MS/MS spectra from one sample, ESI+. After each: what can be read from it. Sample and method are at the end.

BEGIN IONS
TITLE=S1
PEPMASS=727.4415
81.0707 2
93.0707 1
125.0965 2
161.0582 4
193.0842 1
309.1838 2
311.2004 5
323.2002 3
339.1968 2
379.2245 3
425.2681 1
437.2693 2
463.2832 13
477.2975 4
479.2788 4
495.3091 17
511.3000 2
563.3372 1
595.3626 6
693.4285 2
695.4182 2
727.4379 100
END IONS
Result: Ion formula probably C40H64NaO10+. (p = 0.64). Retention time: 279 s.
Peak assignments: 727.4379 precursor; 695.4182 C39H60NaO9+ (CH4O lost); 595.3626 C34H52NaO7+; 563.3372 C33H48NaO6+; 495.3091 C29H44NaO5+; 479.2788 C28H40NaO5+; 477.2975 C29H42NaO4+; 463.2832 C28H40NaO4+; 379.2245 C23H32NaO3+; 339.1968 C22H27O3+; 309.1838 C19H26NaO2+; 193.0842 C9H14NaO3+; 161.0582 C8H10NaO2+; 125.0965 C8H13O+; 93.0707 C7H9+; 81.0707 C6H9+

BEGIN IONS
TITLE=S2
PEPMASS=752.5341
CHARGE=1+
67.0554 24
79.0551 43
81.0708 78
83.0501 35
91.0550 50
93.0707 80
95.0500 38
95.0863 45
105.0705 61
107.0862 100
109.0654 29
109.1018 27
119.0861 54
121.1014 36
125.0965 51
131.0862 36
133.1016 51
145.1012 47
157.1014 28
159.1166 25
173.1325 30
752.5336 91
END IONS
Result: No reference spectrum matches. Tentative formulas, best first: C42H74NO10+, score 0.26. Low-mass fragments fit 173.1325 C13H17+, 159.1166 C12H15+, 157.1014 C12H13+, 145.1012 C11H13+, 133.1016 C10H13+, 131.0862 C10H11+, 121.1014 C9H13+, 119.0861 C9H11+, 109.1018 C8H13+, 109.0654 C7H9O+, 107.0862 C8H11+, 105.0705 C8H9+, 95.0863 C7H11+, 95.0500 C6H7O+, 93.0707 C7H9+, 91.0550 C7H7+, 83.0501 C5H7O+, 81.0708 C6H9+, 79.0551 C6H7+. Often a marker: 91.0550 (benzyl or tropylium); isomers are possible. Retention time: 279 s.

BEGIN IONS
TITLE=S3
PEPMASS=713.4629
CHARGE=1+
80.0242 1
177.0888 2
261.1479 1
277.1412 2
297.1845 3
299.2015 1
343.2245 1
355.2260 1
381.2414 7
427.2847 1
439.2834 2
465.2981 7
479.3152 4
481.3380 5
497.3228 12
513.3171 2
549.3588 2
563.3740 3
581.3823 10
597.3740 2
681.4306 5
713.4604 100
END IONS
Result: Ion C40H66NaO9+, likely [M+Na]+ of C40H66O9; structure open. This ion alone may not settle the call. (p = 0.72). Retention time: 281 s.
Peak assignments: 713.4604 precursor; 581.3823 C34H54NaO6+; 563.3740 C34H52NaO5+; 549.3588 C33H50NaO5+; 497.3228 C29H46NaO5+; 481.3380 C24H49O9+; 479.3152 C29H44NaO4+; 465.2981 C28H42NaO4+; 343.2245 C20H32NaO3+; 299.2015 C20H27O2+; 277.1412 C14H22NaO4+; 177.0888 C9H14NaO2+

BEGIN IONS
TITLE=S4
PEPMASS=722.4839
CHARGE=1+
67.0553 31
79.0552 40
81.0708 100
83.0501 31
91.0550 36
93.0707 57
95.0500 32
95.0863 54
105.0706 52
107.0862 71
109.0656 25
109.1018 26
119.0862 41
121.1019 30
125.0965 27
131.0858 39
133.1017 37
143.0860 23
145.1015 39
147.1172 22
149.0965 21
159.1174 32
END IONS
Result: Ion C40H68NO10+, likely [M+NH4]+ of C40H64O10; structure open. (p = 0.77). Retention time: 287 s.
Peak assignments: 159.1174 C12H15+; 149.0965 C10H13O+; 147.1172 C11H15+; 145.1015 C11H13+; 143.0860 C11H11+; 133.1017 C10H13+; 131.0858 C10H11+; 125.0965 C8H13O+; 121.1019 C9H13+; 119.0862 C9H11+; 109.1018 C8H13+; 109.0656 C7H9O+; 107.0862 C8H11+; 105.0706 C8H9+; 95.0863 C7H11+; 95.0500 C6H7O+; 93.0707 C7H9+; 91.0550 C7H7+; 83.0501 C5H7O+; 81.0708 C6H9+; 79.0552 C6H7+; 67.0553 C5H7+

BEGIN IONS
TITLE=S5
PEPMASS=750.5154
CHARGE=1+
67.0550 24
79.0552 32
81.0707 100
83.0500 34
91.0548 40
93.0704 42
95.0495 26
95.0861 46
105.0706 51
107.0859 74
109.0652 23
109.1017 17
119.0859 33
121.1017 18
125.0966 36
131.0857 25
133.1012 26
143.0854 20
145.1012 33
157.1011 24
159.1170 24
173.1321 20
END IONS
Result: Ion formula probably C42H72NO10+. (p = 0.76). Retention time: 289 s.
Peak assignments: 173.1321 C13H17+; 159.1170 C12H15+; 157.1011 C12H13+; 145.1012 C11H13+; 143.0854 C11H11+; 133.1012 C10H13+; 131.0857 C10H11+; 125.0966 C8H13O+; 121.1017 C9H13+; 119.0859 C9H11+; 109.1017 C8H13+; 109.0652 C7H9O+; 107.0859 C8H11+; 105.0706 C8H9+; 95.0861 C7H11+; 95.0495 C6H7O+; 93.0704 C7H9+; 91.0548 C7H7+; 83.0500 C5H7O+; 81.0707 C6H9+; 79.0552 C6H7+; 67.0550 C5H7+

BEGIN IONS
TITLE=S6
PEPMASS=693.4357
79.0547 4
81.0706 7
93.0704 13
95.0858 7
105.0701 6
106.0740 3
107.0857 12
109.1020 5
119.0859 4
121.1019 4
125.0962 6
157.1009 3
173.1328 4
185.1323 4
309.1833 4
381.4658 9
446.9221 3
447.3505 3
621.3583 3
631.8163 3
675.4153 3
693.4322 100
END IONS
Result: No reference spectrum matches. Formula: undetermined. Low-mass fragments fit 173.1328 C13H17+, 157.1009 C12H13+, 121.1019 C9H13+, 119.0859 C9H11+, 109.1020 C8H13+, 107.0857 C8H11+, 105.0701 C8H9+, 95.0858 C7H11+, 93.0704 C7H9+, 81.0706 C6H9+, 79.0547 C6H7+. Retention time: 289 s.

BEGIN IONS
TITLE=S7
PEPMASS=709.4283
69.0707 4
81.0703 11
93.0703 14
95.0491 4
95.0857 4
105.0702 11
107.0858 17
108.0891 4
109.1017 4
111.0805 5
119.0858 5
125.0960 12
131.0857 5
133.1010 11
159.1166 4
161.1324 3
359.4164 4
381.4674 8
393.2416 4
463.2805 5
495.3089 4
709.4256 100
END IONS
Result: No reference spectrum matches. Tentative formulas, best first: C49H57O4+, score 0.09. Low-mass fragments fit 161.1324 C12H17+, 159.1166 C12H15+, 133.1010 C10H13+, 131.0857 C10H11+, 119.0858 C9H11+, 109.1017 C8H13+, 107.0858 C8H11+, 105.0702 C8H9+, 95.0857 C7H11+, 93.0703 C7H9+, 81.0703 C6H9+, 69.0707 C5H9+. Retention time: 290 s.

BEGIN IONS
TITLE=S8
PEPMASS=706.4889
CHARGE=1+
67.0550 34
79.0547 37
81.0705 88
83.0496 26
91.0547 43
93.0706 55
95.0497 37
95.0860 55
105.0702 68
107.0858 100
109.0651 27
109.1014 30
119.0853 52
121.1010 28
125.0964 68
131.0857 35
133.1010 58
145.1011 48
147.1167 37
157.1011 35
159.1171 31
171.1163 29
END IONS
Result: Ion C40H68NO9+, likely [M+NH4]+ of C40H64O9; structure open. (p = 0.77). Retention time: 291 s.
Peak assignments: 159.1171 C12H15+; 157.1011 C12H13+; 147.1167 C11H15+; 145.1011 C11H13+; 133.1010 C10H13+; 131.0857 C10H11+; 125.0964 C8H13O+; 121.1010 C9H13+; 119.0853 C9H11+; 109.1014 C8H13+; 109.0651 C7H9O+; 107.0858 C8H11+; 105.0702 C8H9+; 95.0860 C7H11+; 95.0497 C6H7O+; 93.0706 C7H9+; 91.0547 C7H7+; 83.0496 C5H7O+; 81.0705 C6H9+; 79.0547 C6H7+; 67.0550 C5H7+

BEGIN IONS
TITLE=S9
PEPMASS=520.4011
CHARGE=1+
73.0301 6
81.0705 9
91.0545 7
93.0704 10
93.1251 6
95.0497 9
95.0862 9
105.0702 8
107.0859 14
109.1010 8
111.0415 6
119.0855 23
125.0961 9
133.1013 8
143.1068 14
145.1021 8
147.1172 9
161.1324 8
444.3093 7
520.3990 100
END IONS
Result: Ion formula probably C31H54NO5+. (p = 0.80). Retention time: 293 s.
Peak assignments: 520.3990 precursor; 161.1324 C12H17+; 147.1172 C11H15+; 145.1021 C11H13+; 143.1068 C8H15O2+; 133.1013 C10H13+; 125.0961 C8H13O+; 119.0855 C9H11+; 109.1010 C8H13+; 107.0859 C8H11+; 105.0702 C8H9+; 95.0862 C7H11+; 95.0497 C6H7O+; 93.0704 C7H9+; 91.0545 C7H7+; 81.0705 C6H9+

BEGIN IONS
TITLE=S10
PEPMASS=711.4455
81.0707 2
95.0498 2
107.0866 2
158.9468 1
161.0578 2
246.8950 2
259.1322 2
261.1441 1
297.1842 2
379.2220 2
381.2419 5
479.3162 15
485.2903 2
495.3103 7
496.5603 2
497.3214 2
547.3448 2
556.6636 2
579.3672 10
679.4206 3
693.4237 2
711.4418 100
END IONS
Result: Ion C40H64NaO9+, likely [M+Na]+ of C40H64O9; structure open. This ion alone may not settle the call. (p = 0.72). Retention time: 297 s.
Peak assignments: 711.4418 precursor; 679.4206 C39H60NaO8+ (CH4O lost); 579.3672 C34H52NaO6+; 161.0578 C8H10NaO2+; 107.0866 C8H11+; 95.0498 C6H7O+; 81.0707 C6H9+

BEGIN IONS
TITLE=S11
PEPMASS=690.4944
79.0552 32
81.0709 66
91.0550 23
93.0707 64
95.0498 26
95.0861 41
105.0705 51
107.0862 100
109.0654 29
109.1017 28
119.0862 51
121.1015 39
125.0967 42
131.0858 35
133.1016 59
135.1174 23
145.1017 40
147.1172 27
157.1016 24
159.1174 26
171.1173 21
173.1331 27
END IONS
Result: Ion C40H68NO8+, likely [M+NH4]+ of C40H64O8; structure open. (p = 0.81). Retention time: 299 s.
Peak assignments: 173.1331 C13H17+; 171.1173 C13H15+; 159.1174 C12H15+; 157.1016 C12H13+; 147.1172 C11H15+; 145.1017 C11H13+; 135.1174 C10H15+; 133.1016 C10H13+; 131.0858 C10H11+; 125.0967 C8H13O+; 121.1015 C9H13+; 119.0862 C9H11+; 109.1017 C8H13+; 109.0654 C7H9O+; 107.0862 C8H11+; 105.0705 C8H9+; 95.0861 C7H11+; 95.0498 C6H7O+; 93.0707 C7H9+; 91.0550 C7H7+; 81.0709 C6H9+; 79.0552 C6H7+

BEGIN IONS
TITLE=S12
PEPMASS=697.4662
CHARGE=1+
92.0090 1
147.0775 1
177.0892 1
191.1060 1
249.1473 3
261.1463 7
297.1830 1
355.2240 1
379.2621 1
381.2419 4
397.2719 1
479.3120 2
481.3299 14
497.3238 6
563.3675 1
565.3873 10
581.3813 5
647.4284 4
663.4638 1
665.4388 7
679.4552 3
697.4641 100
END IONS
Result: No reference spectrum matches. Tentative formulas, best first: C40H66NaO8+, score 0.58. Top candidate: [M+Na]+ of C40H66O8. Under C40H66NaO8+: main product ions: 679.4552 C40H64NaO7+, 665.4388 C39H62NaO7+, 581.3813 C34H54NaO6+, 565.3873 C34H54NaO5+, 497.3238 C29H46NaO5+, 481.3299 C29H46NaO4+, 479.3120 C29H44NaO4+, 397.2719 C24H38NaO3+, 379.2621 C24H36NaO2+, 355.2240 C21H32NaO3+, 297.1830 C18H26NaO2+, 261.1463 C14H22NaO3+, 249.1473 C13H22NaO3+, 191.1060 C10H16NaO2+, 177.0892 C9H14NaO2+, 147.0775 C8H12NaO+. Neutral losses: H2O to 679.4552, CH4O to 665.4388. Retention time: 300 s.

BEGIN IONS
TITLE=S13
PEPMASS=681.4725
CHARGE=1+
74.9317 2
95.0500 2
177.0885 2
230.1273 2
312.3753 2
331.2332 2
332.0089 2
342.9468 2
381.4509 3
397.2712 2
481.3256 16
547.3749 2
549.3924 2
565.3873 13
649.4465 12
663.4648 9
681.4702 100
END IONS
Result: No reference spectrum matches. Formula: undetermined. Neutral losses: H2O to 663.4648, CH4O to 649.4465. Low-mass fragments fit 95.0500 C6H7O+. Retention time: 302 s.

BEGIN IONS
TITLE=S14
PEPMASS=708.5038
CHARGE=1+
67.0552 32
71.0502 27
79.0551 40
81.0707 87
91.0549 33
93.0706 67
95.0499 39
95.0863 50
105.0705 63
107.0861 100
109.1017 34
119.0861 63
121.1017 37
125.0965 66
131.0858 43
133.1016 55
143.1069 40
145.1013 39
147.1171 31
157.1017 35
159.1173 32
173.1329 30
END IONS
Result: Ion C40H70NO9+, likely [M+NH4]+ of C40H66O9; structure open. (p = 0.78). Retention time: 303 s.
Peak assignments: 173.1329 C13H17+; 159.1173 C12H15+; 157.1017 C12H13+; 147.1171 C11H15+; 145.1013 C11H13+; 143.1069 C8H15O2+; 133.1016 C10H13+; 131.0858 C10H11+; 125.0965 C8H13O+; 121.1017 C9H13+; 119.0861 C9H11+; 109.1017 C8H13+; 107.0861 C8H11+; 105.0705 C8H9+; 95.0863 C7H11+; 95.0499 C6H7O+; 93.0706 C7H9+; 91.0549 C7H7+; 81.0707 C6H9+; 79.0551 C6H7+; 71.0502 C4H7O+; 67.0552 C5H7+

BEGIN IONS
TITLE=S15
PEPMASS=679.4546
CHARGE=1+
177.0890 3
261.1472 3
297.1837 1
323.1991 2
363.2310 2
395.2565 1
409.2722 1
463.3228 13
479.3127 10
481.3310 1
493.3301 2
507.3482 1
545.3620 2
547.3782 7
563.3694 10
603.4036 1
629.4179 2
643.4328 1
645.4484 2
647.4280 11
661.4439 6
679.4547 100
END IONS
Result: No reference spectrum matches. Tentative formulas, best first: C40H64NaO7+, score 0.65. Top candidate: [M+Na]+ of C40H64O7. Under C40H64NaO7+: fragments: 661.4439 C40H62NaO6+, 647.4280 C39H60NaO6+, 563.3694 C34H52NaO5+, 547.3782 C34H52NaO4+, 545.3620 C34H50NaO4+, 479.3127 C29H44NaO4+, 463.3228 C31H43O3+, 409.2722 C25H38NaO3+, 395.2565 C24H36NaO3+, 323.1991 C20H28NaO2+, 297.1837 C18H26NaO2+, 261.1472 C14H22NaO3+, 177.0890 C9H14NaO2+. Neutral losses: H2O to 661.4439, CH4O to 647.4280. Retention time: 313 s.

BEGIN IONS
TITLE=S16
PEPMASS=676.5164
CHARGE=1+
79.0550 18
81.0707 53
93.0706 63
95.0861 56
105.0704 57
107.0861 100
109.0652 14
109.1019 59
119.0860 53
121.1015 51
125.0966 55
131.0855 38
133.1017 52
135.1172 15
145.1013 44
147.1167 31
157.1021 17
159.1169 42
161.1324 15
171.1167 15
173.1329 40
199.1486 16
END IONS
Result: Ion C40H70NO7+, likely [M+NH4]+ of C40H66O7; structure open. (p = 0.73). Retention time: 317 s.
Peak assignments: 199.1486 C15H19+; 173.1329 C13H17+; 171.1167 C13H15+; 161.1324 C12H17+; 159.1169 C12H15+; 157.1021 C12H13+; 147.1167 C11H15+; 145.1013 C11H13+; 135.1172 C10H15+; 133.1017 C10H13+; 131.0855 C10H11+; 125.0966 C8H13O+; 121.1015 C9H13+; 119.0860 C9H11+; 109.1019 C8H13+; 109.0652 C7H9O+; 107.0861 C8H11+; 105.0704 C8H9+; 95.0861 C7H11+; 93.0706 C7H9+; 81.0707 C6H9+; 79.0550 C6H7+

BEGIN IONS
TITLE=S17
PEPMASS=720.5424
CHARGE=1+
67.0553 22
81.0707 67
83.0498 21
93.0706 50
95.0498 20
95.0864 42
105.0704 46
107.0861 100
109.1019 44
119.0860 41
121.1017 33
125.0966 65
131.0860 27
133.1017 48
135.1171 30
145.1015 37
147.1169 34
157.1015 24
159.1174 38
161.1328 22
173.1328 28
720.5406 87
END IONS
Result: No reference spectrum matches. Tentative formulas, best first: C42H74NO8+, score 0.79. Top candidate: [M+H]+ of C42H73NO8. Under C42H74NO8+: peaks explained: 173.1328 C13H17+, 161.1328 C12H17+, 159.1174 C12H15+, 157.1015 C12H13+, 147.1169 C11H15+, 145.1015 C11H13+, 135.1171 C10H15+, 133.1017 C10H13+, 131.0860 C10H11+, 125.0966 C8H13O+, 121.1017 C9H13+, 119.0860 C9H11+, 109.1019 C8H13+, 107.0861 C8H11+, 105.0704 C8H9+, 95.0864 C7H11+, 95.0498 C6H7O+, 93.0706 C7H9+, 83.0498 C5H7O+, 81.0707 C6H9+, 67.0553 C5H7+. Retention time: 318 s.

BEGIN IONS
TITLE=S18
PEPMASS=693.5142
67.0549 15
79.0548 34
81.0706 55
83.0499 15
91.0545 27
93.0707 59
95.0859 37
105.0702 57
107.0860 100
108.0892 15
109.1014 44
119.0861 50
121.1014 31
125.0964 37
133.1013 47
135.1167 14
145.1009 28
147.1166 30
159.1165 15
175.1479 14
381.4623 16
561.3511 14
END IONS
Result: Ion formula probably C44H69O6+. (p = 0.63). Retention time: 321 s.
Peak assignments: 175.1479 C13H19+; 159.1165 C12H15+; 147.1166 C11H15+; 145.1009 C11H13+; 135.1167 C10H15+; 133.1013 C10H13+; 125.0964 C8H13O+; 121.1014 C9H13+; 119.0861 C9H11+; 109.1014 C8H13+; 107.0860 C8H11+; 105.0702 C8H9+; 95.0859 C7H11+; 93.0707 C7H9+; 91.0545 C7H7+; 83.0499 C5H7O+; 81.0706 C6H9+; 79.0548 C6H7+; 67.0549 C5H7+

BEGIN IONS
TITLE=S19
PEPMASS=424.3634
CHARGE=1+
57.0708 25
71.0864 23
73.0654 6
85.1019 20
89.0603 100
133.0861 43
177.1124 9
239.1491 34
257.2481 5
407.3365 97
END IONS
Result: Likely Laureth-5, CCCCCCCCCCCCOCCOCCOCCOCCOCCO or a close isomer (C22H46O6, [M+NH4]+). Class: Organooxygen compounds. (p = 0.75). Retention time: 323 s.
Peak assignments: 407.3365 C22H47O6+ (NH3 lost); 239.1491 C10H23O6+; 85.1019 C6H13+; 73.0654 C4H9O+; 71.0864 C5H11+; 57.0708 C4H9+
Possible structures for C22H46O6 [M+NH4]+ (probability): Laureth-5, CCCCCCCCCCCCOCCOCCOCCOCCOCCO: 75%; other: 25%

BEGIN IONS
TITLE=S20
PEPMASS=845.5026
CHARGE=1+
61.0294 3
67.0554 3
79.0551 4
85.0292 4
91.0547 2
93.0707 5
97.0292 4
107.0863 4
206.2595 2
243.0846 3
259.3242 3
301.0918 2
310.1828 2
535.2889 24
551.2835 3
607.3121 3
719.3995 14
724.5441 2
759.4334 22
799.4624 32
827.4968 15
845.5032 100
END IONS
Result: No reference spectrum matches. Formula: undetermined. Neutral losses: H2O to 827.4968, C2H6O to 799.4624. Low-mass fragments fit 107.0863 C8H11+, 97.0292 C5H5O2+, 93.0707 C7H9+, 91.0547 C7H7+, 85.0292 C4H5O2+, 79.0551 C6H7+, 67.0554 C5H7+, 61.0294 C2H5O2+. Retention time: 330 s.

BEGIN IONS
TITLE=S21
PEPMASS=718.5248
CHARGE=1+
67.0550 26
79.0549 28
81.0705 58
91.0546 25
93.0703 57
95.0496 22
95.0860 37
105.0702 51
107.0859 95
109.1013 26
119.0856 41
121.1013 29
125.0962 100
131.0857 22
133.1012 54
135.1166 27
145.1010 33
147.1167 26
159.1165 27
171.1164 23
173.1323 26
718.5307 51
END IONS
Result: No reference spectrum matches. Tentative formulas, best first: C42H72NO8+, score 0.68. Top candidate: [M+H]+ of C42H71NO8. Under C42H72NO8+: peaks explained: 173.1323 C13H17+, 171.1164 C13H15+, 159.1165 C12H15+, 147.1167 C11H15+, 145.1010 C11H13+, 135.1166 C10H15+, 133.1012 C10H13+, 131.0857 C10H11+, 125.0962 C8H13O+, 121.1013 C9H13+, 119.0856 C9H11+, 109.1013 C8H13+, 107.0859 C8H11+, 105.0702 C8H9+, 95.0860 C7H11+, 95.0496 C6H7O+, 93.0703 C7H9+, 91.0546 C7H7+, 81.0705 C6H9+, 79.0549 C6H7+, 67.0550 C5H7+. Retention time: 333 s.

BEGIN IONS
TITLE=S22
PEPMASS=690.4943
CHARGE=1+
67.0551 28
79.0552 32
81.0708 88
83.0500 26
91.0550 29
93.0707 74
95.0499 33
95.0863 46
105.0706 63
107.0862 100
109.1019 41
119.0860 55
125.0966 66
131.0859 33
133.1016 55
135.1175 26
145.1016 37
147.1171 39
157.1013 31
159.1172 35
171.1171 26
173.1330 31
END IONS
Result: Ion C40H68NO8+, likely [M+NH4]+ of C40H64O8; structure open. (p = 0.81). Retention time: 335 s.
Peak assignments: 173.1330 C13H17+; 171.1171 C13H15+; 159.1172 C12H15+; 157.1013 C12H13+; 147.1171 C11H15+; 145.1016 C11H13+; 135.1175 C10H15+; 133.1016 C10H13+; 131.0859 C10H11+; 125.0966 C8H13O+; 119.0860 C9H11+; 109.1019 C8H13+; 107.0862 C8H11+; 105.0706 C8H9+; 95.0863 C7H11+; 95.0499 C6H7O+; 93.0707 C7H9+; 91.0550 C7H7+; 83.0500 C5H7O+; 81.0708 C6H9+; 79.0552 C6H7+; 67.0551 C5H7+

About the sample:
Organism: Acalypha siamensis
MS platform: Q Exactive
Study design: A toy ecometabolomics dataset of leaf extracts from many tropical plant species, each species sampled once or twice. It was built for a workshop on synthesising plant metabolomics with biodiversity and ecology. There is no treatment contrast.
Preparation in this study: Leaves extracted with 100% ethyl acetate, C18 solid phase extraction, reverse phase C18 LC-MS on Q Exactive, positive electrospray ionization.
Material: leaves
Extract: ethyl acetate (100%)
Method: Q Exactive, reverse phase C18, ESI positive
Study: sdiv ecometabolomics toydataset
Accession: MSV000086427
